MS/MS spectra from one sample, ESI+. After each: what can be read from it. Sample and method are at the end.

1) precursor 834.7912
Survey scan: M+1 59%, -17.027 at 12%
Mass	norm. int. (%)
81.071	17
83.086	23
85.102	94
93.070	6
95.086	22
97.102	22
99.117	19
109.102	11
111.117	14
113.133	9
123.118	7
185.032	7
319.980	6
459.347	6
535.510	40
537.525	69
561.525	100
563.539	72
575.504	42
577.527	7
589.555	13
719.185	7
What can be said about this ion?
The ion is C53H104NO5+. Observed at 16.8 min. Energy setting: 25.

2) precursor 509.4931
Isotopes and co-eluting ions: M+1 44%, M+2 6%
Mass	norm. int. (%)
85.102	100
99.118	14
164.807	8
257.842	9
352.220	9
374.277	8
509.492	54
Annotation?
Tentative formulas, best first: C33H65O3+, score 0.76. Top candidate: [M+H]+ of C33H64O3. Assuming C33H65O3+: main product ions: 99.118 C7H15+, 85.102 C6H13+. Observed at 16.8 min. Energy setting: 25.

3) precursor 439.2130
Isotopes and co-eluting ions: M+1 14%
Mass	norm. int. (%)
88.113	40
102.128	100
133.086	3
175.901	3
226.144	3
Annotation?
Fragments with one fitting formula: 102.128 C6H16N+, 88.113 C5H14N+. Observed at 16.9 min. Energy setting: 25.

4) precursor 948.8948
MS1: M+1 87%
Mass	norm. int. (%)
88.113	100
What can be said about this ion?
Ion formula probably C60H118NO6+. A better scan would help confirm this. Observed at 16.9 min. Energy setting: 25.

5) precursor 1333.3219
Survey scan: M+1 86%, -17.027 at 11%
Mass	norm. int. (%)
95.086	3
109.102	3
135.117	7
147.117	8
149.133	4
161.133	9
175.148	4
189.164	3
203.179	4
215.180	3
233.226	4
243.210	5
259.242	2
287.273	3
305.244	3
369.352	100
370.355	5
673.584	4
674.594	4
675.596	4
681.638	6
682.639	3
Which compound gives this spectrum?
Fragments with one fitting formula: 147.117 C11H15+, 135.117 C10H15+. Observed at 16.8 min. Energy setting: 25.

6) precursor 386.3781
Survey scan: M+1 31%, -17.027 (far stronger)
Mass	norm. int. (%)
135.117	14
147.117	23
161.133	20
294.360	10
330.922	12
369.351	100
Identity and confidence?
The ion is C27H48N+. This ion alone may not settle the call. Observed at 16.8 min. Energy setting: 25.

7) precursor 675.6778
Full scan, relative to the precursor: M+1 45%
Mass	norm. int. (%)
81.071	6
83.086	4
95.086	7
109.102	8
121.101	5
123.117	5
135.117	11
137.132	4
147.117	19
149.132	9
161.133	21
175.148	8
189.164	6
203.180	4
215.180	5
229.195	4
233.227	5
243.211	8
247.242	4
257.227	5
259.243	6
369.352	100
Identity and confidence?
Fragments with one fitting formula: 161.133 C12H17+, 135.117 C10H15+, 109.102 C8H13+, 95.086 C7H11+, 81.071 C6H9+. Observed at 16.8 min. Energy setting: 25.

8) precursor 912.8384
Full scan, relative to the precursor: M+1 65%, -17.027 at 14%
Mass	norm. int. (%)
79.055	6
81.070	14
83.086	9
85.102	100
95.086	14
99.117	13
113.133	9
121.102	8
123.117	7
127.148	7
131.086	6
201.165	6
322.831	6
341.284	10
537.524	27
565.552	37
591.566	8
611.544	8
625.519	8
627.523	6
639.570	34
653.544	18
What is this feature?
C59H110NO5+; most likely C59H106O5 as [M+NH4]+. No structure assigned. Observed at 16.9 min. Energy setting: 25.
Peak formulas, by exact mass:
79.055: C6H7+
81.070: C6H9+
83.086: C6H11+
85.102: C6H13+
95.086: C7H11+
99.117: C7H15+
113.133: C8H17+
121.102: C9H13+
123.117: C9H15+
127.148: C9H19+
131.086: C10H11+
201.165: C15H21+
341.284: C24H37O+
611.544: C41H71O3+

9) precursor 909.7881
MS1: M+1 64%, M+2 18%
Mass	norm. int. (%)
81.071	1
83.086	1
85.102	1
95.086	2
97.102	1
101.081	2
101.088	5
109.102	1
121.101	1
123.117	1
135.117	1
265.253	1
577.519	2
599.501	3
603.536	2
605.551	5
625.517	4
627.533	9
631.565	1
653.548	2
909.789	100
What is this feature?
Ion formula probably C57H106NaO6+. Observed at 16.8 min. Energy setting: 25.

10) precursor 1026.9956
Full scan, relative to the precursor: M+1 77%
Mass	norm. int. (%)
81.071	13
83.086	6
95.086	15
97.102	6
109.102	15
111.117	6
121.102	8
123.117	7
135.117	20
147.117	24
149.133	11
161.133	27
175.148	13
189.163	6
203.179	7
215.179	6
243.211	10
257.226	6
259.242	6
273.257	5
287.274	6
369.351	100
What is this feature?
Fragments with one fitting formula: 149.133 C11H17+, 135.117 C10H15+, 123.117 C9H15+, 121.102 C9H13+, 111.117 C8H15+, 109.102 C8H13+, 97.102 C7H13+, 95.086 C7H11+, 83.086 C6H11+, 81.071 C6H9+. Observed at 16.8 min. Energy setting: 25.

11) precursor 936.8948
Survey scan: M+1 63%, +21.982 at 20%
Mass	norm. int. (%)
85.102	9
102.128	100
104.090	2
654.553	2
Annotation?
Fragments with one fitting formula: 102.128 C6H16N+, 85.102 C6H13+. Observed at 16.9 min. Energy setting: 25.

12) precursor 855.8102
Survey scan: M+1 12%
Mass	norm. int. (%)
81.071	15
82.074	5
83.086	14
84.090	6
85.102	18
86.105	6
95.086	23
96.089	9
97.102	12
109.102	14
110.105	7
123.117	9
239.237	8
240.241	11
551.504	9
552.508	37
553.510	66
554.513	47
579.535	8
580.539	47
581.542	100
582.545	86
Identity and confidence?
Fragments with one fitting formula: 123.117 C9H15+, 109.102 C8H13+, 97.102 C7H13+, 95.086 C7H11+, 85.102 C6H13+, 83.086 C6H11+, 81.071 C6H9+. Observed at 16.9 min. Energy setting: 25.

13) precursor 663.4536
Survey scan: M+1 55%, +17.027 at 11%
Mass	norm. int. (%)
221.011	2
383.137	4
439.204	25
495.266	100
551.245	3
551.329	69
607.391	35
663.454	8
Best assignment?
[M+H]+ of C42H63O4P, probably Tris(2,4-di-tert-butylphenyl)phosphate, CC(C)(C)c1ccc(OP(=O)(Oc2ccc(C(C)(C)C)cc2C(C)(C)C)Oc2ccc(C(C)(C)C)cc2C(C)(C)C)c(C(C)(C)C)c1. Observed at 16.8 min. Energy setting: 25.

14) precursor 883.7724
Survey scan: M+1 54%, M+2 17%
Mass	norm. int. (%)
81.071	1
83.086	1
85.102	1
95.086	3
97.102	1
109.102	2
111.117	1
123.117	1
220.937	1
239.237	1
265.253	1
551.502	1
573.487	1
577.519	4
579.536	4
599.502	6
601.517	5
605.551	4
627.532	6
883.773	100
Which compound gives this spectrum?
The ion is C55H104NaO6+. Observed at 16.8 min. Energy setting: 25.
Peak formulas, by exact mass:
81.071: C6H9+
83.086: C6H11+
85.102: C6H13+
95.086: C7H11+
97.102: C7H13+
109.102: C8H13+
111.117: C8H15+
123.117: C9H15+
265.253: C18H33O+
551.502: C33H68NaO4+
573.487: C35H66NaO4+
577.519: C35H70NaO4+
579.536: C35H72NaO4+
605.551: C37H74NaO4+
883.773: precursor

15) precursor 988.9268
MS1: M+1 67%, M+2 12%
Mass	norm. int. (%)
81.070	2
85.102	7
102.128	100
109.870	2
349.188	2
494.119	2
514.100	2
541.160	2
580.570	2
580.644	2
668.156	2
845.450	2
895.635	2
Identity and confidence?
Ion formula probably C63H122NO6+. Observed at 16.9 min. Energy setting: 25.
Peak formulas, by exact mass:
85.102: C6H13+

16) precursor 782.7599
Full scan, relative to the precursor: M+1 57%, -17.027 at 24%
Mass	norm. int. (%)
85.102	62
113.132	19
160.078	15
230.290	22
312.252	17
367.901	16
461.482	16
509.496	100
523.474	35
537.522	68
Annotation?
Ion formula probably C49H100NO5+. A better scan would help confirm this. Observed at 16.8 min. Energy setting: 25.

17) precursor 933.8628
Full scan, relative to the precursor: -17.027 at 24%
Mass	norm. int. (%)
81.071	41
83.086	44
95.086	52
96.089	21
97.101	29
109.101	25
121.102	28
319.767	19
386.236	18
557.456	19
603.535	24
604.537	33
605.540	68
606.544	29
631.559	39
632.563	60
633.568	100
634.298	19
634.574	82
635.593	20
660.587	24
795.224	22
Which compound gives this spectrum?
Ion formula probably C58H113N2O6+. This ion alone may not settle the call. Observed at 16.9 min. Energy setting: 25.

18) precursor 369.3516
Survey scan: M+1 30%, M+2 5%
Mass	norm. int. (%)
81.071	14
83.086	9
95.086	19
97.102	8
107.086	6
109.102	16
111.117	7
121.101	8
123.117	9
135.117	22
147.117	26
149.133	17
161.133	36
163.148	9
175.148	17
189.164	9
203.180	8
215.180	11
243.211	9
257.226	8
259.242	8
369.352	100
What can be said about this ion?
Tentatively 5-beta-cholestan-3-beta,6-beta-diol, CC(C)CCCC(C)C1CCC2C3CC(O)C4CC(O)CCC4(C)C3CCC12C or a related isomer (C27H48O2, [M+H-2H2O]+). Likely class: Steroids and steroid derivatives. Observed at 16.8 min. Energy setting: 25.
Peak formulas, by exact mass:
81.071: C6H9+
83.086: C6H11+
95.086: C7H11+
97.102: C7H13+
107.086: C8H11+
109.102: C8H13+
111.117: C8H15+
121.101: C9H13+
123.117: C9H15+
135.117: C10H15+
147.117: C11H15+
149.133: C11H17+
161.133: C12H17+
163.148: C12H19+
175.148: C13H19+
189.164: C14H21+
203.180: C15H23+
215.180: C16H23+
243.211: C18H27+
369.352: precursor
Structure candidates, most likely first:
Cholesterol, CC(C)CCCC(C)C1CCC2C3CC=C4CC(O)CCC4(C)C3CCC12C as [M+H-H2O]+, p=30%
5-beta-cholestan-3-beta,6-beta-diol, CC(C)CCCC(C)C1CCC2C3CC(O)C4CC(O)CCC4(C)C3CCC12C as [M+H-2H2O]+, p=5%
something else, p=65%

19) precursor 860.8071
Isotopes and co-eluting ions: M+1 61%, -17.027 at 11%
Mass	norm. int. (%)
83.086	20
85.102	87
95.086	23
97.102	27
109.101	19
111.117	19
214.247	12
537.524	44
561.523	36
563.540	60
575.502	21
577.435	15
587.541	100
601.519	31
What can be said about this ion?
The ion is C55H106NO5+. Observed at 16.8 min. Energy setting: 25.

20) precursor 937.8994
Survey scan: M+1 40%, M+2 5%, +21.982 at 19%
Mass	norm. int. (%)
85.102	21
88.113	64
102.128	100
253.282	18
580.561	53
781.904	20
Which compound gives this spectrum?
Ion formula probably C59H118NO6+. The selected precursor is its M+1 isotope peak. Observed at 16.9 min. Energy setting: 25.

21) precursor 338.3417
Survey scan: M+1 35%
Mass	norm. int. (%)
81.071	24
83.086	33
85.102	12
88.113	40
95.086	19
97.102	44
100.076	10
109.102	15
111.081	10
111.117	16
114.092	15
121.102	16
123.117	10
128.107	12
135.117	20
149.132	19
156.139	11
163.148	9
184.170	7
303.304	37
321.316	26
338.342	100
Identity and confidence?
C22H44NO+; most likely C22H43NO as [M+H]+. No structure assigned. Likely class: Fatty Acyls. Observed at 16.9 min. Energy setting: 25.
Peak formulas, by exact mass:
81.071: C6H9+
83.086: C6H11+
85.102: C6H13+
88.113: C5H14N+
95.086: C7H11+
97.102: C7H13+
100.076: C5H10NO+
109.102: C8H13+
111.081: C7H11O+
111.117: C8H15+
114.092: C6H12NO+
121.102: C9H13+
123.117: C9H15+
128.107: C7H14NO+
135.117: C10H15+
149.132: C11H17+
156.139: C9H18NO+
163.148: C12H19+
184.170: C11H22NO+
321.316: C22H41O+ (NH3 lost)
338.342: precursor

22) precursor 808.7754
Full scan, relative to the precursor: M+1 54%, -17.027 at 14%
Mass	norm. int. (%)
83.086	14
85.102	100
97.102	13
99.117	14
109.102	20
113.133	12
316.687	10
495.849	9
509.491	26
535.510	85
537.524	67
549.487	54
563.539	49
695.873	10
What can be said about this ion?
Ion formula probably C51H102NO5+. Observed at 16.8 min. Energy setting: 25.
Peak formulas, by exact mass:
83.086: C6H11+
85.102: C6H13+
97.102: C7H13+
99.117: C7H15+
109.102: C8H13+
113.133: C8H17+
535.510: C35H67O3+

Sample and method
Organism: Homo sapiens
Instrument: Thermo Q Exactive Orbitrap
Sample: a blank or control run
Extract: methanol-chloroform lipid extraction
Strain: RCC4
Method: positive ion mode
Material: renal cancer cells
Medium: DMEM with 10% fetal bovine serum
Genotype: control shRNA (shNC)
Dataset: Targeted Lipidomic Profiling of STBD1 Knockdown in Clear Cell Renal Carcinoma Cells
